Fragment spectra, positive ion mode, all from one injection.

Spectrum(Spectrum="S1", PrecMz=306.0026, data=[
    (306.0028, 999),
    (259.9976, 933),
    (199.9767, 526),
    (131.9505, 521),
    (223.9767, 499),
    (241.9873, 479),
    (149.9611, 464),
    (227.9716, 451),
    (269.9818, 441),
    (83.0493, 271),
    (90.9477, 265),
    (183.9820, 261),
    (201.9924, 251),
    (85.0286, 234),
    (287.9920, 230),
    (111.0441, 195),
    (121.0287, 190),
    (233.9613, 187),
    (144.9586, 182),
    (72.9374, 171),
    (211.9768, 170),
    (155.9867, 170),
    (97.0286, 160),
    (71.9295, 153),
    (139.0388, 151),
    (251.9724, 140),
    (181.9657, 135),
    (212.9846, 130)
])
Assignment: Reads as inorganic or metal-containing ion. RT 1.8 min.

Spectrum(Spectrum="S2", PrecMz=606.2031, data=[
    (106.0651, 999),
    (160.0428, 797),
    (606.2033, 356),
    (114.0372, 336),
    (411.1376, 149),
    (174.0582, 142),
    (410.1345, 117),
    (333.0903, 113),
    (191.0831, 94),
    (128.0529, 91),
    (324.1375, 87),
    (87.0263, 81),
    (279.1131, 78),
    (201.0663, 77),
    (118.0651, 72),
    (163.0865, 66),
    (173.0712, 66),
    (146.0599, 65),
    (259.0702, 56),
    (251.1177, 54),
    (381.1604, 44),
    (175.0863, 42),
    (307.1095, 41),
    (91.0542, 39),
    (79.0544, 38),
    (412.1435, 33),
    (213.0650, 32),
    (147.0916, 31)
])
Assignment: Composition C31H34NaO11+; not identified further. The selected precursor is its M+1 isotope peak. RT 9.5 min.

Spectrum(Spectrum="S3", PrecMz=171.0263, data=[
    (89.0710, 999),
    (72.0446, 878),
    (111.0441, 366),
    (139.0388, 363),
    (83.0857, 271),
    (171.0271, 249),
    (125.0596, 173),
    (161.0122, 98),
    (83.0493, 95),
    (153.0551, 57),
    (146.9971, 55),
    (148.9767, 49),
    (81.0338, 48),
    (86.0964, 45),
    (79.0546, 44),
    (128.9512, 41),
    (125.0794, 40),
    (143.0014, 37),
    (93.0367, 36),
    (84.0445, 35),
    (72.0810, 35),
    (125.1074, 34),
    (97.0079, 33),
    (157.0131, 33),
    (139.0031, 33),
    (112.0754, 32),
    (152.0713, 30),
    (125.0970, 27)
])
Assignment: Ion formula probably C5H8NaO5+. A better scan would help confirm this. Much of the strong signal is not assigned to this ion. RT 3.8 min.

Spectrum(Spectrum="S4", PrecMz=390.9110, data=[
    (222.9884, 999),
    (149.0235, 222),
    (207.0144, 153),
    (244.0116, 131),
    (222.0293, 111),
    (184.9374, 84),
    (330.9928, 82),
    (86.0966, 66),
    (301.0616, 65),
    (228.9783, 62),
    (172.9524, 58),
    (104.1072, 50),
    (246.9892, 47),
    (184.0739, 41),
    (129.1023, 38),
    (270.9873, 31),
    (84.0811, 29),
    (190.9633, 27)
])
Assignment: Small ions: 104.1072 C5H14NO+, 86.0966 C5H12N+. RT 1.1 min.

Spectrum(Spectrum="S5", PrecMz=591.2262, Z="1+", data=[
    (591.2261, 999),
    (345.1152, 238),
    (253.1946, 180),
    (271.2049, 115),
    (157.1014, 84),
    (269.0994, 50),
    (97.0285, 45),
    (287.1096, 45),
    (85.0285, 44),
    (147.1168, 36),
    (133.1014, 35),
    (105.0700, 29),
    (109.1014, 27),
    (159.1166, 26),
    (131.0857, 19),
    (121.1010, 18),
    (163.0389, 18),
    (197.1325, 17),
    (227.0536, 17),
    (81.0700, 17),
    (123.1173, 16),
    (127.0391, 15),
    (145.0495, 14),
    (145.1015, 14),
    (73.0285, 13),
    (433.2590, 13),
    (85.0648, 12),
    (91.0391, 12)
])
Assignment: Likely formula C24H40O15 ([M+Na]+, ion C24H40NaO15+). Another ion of the same compound would help confirm this. RT 8.8 min.
Peaks:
73.0285 C3H5O2+
81.0700 C6H9+
85.0285 C4H5O2+
85.0648 C5H9O+
91.0391 C3H7O3+
97.0285 C5H5O2+
105.0700 C8H9+
109.1014 C8H13+
121.1010 C9H13+
123.1173 C9H15+
127.0391 C6H7O3+
131.0857 C10H11+
133.1014 C10H13+
145.0495 C6H9O4+
145.1015 C11H13+
147.1168 C11H15+
157.1014 C12H13+
159.1166 C12H15+
163.0389 C9H7O3+
197.1325 C15H17+
227.0536 C8H12NaO6+
253.1946 C19H25+
269.0994 C11H18NaO6+
271.2049 C19H27O+
287.1096 C11H20NaO7+
345.1152 C13H22NaO9+
591.2261 precursor

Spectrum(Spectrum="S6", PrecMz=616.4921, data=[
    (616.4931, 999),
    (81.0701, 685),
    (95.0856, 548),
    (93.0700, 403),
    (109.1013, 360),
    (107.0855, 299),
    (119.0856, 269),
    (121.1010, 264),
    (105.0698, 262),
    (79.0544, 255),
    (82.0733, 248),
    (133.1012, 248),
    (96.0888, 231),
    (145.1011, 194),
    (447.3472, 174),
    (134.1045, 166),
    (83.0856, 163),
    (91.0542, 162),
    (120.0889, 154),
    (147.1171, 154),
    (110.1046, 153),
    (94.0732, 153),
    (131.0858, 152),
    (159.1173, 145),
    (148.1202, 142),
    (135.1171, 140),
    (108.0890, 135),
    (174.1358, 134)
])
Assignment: Small ions: 159.1173 C12H15+, 147.1171 C11H15+, 145.1011 C11H13+, 135.1171 C10H15+, 133.1012 C10H13+, 131.0858 C10H11+, 121.1010 C9H13+, 119.0856 C9H11+, 109.1013 C8H13+, 107.0855 C8H11+, 105.0698 C8H9+, 95.0856 C7H11+, 93.0700 C7H9+, 91.0542 C7H7+, 83.0856 C6H11+, 81.0701 C6H9+, 79.0544 C6H7+. Formula candidates: C38H66NO5+ (79% of fragment height). RT 13.0 min.

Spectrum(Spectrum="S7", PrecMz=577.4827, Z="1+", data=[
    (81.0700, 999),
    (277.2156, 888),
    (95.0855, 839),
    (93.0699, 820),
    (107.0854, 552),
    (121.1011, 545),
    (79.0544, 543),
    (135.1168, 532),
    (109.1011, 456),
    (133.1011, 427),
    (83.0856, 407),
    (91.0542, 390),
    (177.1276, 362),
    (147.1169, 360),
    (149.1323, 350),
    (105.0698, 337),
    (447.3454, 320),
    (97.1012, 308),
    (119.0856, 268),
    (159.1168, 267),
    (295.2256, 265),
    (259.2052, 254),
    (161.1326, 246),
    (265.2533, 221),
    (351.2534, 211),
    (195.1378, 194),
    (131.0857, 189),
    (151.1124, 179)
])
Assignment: Ion formula probably C36H65O5+. A better scan would help confirm this. RT 12.2 min.
Peaks:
79.0544 C6H7+
81.0700 C6H9+
83.0856 C6H11+
91.0542 C7H7+
93.0699 C7H9+
95.0855 C7H11+
97.1012 C7H13+
105.0698 C8H9+
107.0854 C8H11+
109.1011 C8H13+
119.0856 C9H11+
121.1011 C9H13+
131.0857 C10H11+
133.1011 C10H13+
135.1168 C10H15+
147.1169 C11H15+
149.1323 C11H17+
151.1124 C10H15O+
159.1168 C12H15+
161.1326 C12H17+
177.1276 C12H17O+
195.1378 C12H19O2+
259.2052 C18H27O+
265.2533 C18H33O+
277.2156 C18H29O2+
295.2256 C18H31O3+
351.2534 C21H35O4+
447.3454 C28H47O4+

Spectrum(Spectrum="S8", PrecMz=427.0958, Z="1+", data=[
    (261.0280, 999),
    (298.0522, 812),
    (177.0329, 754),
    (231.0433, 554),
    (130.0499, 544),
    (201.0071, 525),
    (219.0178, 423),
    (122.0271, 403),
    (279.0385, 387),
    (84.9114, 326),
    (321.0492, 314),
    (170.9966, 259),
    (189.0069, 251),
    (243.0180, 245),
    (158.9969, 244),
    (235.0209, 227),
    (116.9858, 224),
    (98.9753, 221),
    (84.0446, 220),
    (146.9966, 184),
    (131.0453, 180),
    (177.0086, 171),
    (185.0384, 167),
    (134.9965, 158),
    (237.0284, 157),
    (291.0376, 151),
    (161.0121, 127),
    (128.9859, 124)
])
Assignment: Reads as metal adduct ion. RT 1.5 min.

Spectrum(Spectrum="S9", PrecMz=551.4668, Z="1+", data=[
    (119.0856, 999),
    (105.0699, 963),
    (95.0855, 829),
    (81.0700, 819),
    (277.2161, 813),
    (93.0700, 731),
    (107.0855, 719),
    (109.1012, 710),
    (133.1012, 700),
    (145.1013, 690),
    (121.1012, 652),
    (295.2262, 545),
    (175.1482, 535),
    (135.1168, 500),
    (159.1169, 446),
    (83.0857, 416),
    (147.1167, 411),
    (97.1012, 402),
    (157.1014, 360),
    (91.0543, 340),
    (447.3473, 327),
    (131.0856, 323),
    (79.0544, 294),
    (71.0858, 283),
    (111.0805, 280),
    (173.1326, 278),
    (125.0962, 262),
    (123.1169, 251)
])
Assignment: Ion formula probably C34H63O5+. RT 13.0 min.
Peaks:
71.0858 C5H11+
79.0544 C6H7+
81.0700 C6H9+
83.0857 C6H11+
91.0543 C7H7+
93.0700 C7H9+
95.0855 C7H11+
97.1012 C7H13+
105.0699 C8H9+
107.0855 C8H11+
109.1012 C8H13+
111.0805 C7H11O+
119.0856 C9H11+
121.1012 C9H13+
123.1169 C9H15+
125.0962 C8H13O+
131.0856 C10H11+
133.1012 C10H13+
135.1168 C10H15+
145.1013 C11H13+
147.1167 C11H15+
157.1014 C12H13+
159.1169 C12H15+
173.1326 C13H17+
175.1482 C13H19+
277.2161 C18H29O2+
295.2262 C18H31O3+

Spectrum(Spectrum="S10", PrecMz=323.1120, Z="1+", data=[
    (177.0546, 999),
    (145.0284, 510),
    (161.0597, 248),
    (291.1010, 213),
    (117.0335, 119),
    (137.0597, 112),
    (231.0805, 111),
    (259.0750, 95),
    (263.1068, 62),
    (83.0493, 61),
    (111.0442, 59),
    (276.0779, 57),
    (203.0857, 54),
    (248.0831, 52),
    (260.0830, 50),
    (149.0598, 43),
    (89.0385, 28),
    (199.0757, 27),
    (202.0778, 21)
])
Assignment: Tentatively COc1cc(C=CC(=O)OC2C(C)OC(O)C(O)C2O)ccc1O or a related isomer (C16H20O8, [M+H-H2O]+). RT 8.5 min.
Peaks:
83.0493 C5H7O+
111.0442 C6H7O2+
117.0335 C8H5O+
137.0597 C8H9O2+
145.0284 C9H5O2+
149.0598 C9H9O2+
161.0597 C10H9O2+
177.0546 C10H9O3+
Structure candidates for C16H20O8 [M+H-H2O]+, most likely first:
COc1cc(C=CC(=O)OC2C(C)OC(O)C(O)C2O)ccc1O: 40%
COc1cc(C=CC(=O)OC2C(O)C(C)OC(O)C2O)ccc1O: 6%
COc1cc(C=CC(=O)OC2C(O)OC(C)C(O)C2O)ccc1O: 6%
not listed: 48%

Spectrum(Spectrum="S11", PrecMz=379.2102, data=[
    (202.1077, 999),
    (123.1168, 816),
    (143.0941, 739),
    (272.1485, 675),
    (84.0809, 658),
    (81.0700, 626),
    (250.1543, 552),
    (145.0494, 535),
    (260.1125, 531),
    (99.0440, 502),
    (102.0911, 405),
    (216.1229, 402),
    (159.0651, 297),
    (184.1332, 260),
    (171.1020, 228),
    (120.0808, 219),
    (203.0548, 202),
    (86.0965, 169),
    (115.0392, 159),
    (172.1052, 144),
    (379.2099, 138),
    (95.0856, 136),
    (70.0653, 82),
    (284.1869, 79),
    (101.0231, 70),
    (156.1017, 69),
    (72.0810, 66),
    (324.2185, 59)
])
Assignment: Small ions: 171.1020 C9H15O3+, 123.1168 C9H15+, 120.0808 C8H10N+, 115.0392 C5H7O3+, 101.0231 C4H5O3+, 95.0856 C7H11+, 86.0965 C5H12N+, 84.0809 C5H10N+, 81.0700 C6H9+, 72.0810 C4H10N+, 70.0653 C4H8N+. RT 8.0 min.

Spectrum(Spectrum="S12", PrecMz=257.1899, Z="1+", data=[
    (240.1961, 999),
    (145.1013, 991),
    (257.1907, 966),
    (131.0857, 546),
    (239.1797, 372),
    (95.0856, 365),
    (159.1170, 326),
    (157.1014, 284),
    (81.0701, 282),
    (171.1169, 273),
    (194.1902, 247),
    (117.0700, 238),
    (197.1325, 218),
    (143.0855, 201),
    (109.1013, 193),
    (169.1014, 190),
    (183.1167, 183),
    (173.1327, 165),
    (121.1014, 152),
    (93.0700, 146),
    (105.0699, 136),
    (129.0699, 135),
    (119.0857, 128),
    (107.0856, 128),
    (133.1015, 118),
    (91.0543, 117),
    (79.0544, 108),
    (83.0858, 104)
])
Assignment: Composition C18H25O+; not identified further. RT 9.7 min.
Peaks:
79.0544 C6H7+
81.0701 C6H9+
83.0858 C6H11+
91.0543 C7H7+
93.0700 C7H9+
95.0856 C7H11+
105.0699 C8H9+
107.0856 C8H11+
109.1013 C8H13+
117.0700 C9H9+
119.0857 C9H11+
121.1014 C9H13+
129.0699 C10H9+
131.0857 C10H11+
133.1015 C10H13+
143.0855 C11H11+
145.1013 C11H13+
157.1014 C12H13+
159.1170 C12H15+
169.1014 C13H13+
171.1169 C13H15+
173.1327 C13H17+
183.1167 C14H15+
197.1325 C15H17+
239.1797 C18H23+
257.1907 precursor

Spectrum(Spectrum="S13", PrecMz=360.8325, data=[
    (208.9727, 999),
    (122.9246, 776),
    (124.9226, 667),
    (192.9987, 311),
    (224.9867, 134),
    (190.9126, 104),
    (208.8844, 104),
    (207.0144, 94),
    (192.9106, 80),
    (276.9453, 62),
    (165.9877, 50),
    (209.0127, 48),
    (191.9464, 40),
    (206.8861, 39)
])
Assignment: Reads as inorganic or metal-containing ion. RT 1.1 min.

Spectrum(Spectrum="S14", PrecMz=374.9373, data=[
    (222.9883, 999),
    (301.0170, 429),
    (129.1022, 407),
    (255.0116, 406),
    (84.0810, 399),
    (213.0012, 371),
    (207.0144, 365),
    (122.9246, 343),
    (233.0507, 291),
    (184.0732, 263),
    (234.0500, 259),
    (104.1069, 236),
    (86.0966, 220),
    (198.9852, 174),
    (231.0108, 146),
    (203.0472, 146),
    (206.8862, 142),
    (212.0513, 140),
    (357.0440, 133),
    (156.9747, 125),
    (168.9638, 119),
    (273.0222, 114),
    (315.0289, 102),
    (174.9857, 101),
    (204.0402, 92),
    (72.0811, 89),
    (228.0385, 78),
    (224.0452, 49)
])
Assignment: Small ions: 129.1022 C6H13N2O+, 104.1069 C5H14NO+, 86.0966 C5H12N+, 84.0810 C5H10N+, 72.0811 C4H10N+. RT 1.1 min.

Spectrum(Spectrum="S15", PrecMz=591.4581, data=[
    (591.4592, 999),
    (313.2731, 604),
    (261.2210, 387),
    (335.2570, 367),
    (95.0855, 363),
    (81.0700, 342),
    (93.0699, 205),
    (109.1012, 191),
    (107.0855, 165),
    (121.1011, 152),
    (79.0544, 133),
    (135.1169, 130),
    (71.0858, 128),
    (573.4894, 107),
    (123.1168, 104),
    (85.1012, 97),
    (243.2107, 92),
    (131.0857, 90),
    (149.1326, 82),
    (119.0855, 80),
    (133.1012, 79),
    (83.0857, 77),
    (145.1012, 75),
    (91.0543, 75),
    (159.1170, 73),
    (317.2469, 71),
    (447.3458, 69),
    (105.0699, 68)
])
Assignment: Small ions: 159.1170 C12H15+, 149.1326 C11H17+, 145.1012 C11H13+, 135.1169 C10H15+, 133.1012 C10H13+, 131.0857 C10H11+, 123.1168 C9H15+, 121.1011 C9H13+, 119.0855 C9H11+, 109.1012 C8H13+, 107.0855 C8H11+, 105.0699 C8H9+, 95.0855 C7H11+, 93.0699 C7H9+, 91.0543 C7H7+, 85.1012 C6H13+, 83.0857 C6H11+, 81.0700 C6H9+, 79.0544 C6H7+, 71.0858 C5H11+. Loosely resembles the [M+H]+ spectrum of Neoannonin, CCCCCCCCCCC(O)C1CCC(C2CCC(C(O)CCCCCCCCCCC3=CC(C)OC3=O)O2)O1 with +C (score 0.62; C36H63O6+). RT 13.0 min.

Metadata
Organism: Solanum lycopersicum
Mass spectrometer: Q Exactive
Sample metadata: material: Seedling; method: Scherzo column, positive ESI, Q Exactive; extract: methanol-water (1:1); time: 2 days post planting
Study: Tomato Endophyte Positive Mode
